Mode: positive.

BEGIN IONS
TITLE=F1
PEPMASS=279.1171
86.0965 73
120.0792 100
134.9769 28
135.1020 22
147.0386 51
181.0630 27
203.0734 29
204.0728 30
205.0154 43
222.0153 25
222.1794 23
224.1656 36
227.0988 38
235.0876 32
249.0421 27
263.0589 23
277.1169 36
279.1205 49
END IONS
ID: Fragments with one fitting formula: 86.0965 C5H12N+. Commonly read as 86.0965 (leucine or isoleucine immonium), though other structures fit. Elutes at 1.4 min.

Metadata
Sample origin: Homo sapiens
MS platform: maXis
Treatment: diet with more than 30 types of plants
Method: maXis QTOF LC-MS
Project: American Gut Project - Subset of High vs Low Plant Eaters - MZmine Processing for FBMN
